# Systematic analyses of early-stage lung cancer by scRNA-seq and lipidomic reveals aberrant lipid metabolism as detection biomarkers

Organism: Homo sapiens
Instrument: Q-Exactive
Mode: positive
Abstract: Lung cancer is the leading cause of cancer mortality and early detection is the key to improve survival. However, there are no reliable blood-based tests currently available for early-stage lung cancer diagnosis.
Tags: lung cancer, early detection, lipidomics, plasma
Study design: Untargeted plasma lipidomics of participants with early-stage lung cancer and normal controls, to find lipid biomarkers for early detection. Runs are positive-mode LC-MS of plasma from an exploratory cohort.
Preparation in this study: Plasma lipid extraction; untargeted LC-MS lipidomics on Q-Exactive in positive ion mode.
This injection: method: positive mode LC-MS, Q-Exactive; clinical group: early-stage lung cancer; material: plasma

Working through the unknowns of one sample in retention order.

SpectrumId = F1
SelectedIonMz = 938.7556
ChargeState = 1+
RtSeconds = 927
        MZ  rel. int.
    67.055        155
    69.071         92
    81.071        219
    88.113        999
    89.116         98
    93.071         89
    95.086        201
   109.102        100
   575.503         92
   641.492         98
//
Fragments with one fitting formula: 109.102 C8H13+, 95.086 C7H11+, 93.071 C7H9+, 88.113 C5H14N+, 81.071 C6H9+, 69.071 C5H9+, 67.055 C5H7+. Formula: undetermined. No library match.

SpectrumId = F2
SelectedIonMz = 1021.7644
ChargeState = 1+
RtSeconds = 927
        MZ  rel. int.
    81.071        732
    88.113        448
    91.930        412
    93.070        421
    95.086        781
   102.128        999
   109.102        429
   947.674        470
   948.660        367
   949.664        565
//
Fragments with one fitting formula: 109.102 C8H13+, 102.128 C6H16N+, 95.086 C7H11+, 93.070 C7H9+, 88.113 C5H14N+, 81.071 C6H9+. Formula: undetermined. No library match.

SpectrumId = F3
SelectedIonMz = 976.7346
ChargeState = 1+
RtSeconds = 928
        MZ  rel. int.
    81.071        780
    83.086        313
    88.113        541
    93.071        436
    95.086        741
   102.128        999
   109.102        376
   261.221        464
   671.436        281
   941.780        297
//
Fragments with one fitting formula: 109.102 C8H13+, 102.128 C6H16N+, 95.086 C7H11+, 93.071 C7H9+, 88.113 C5H14N+, 83.086 C6H11+, 81.071 C6H9+. Formula: undetermined. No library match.
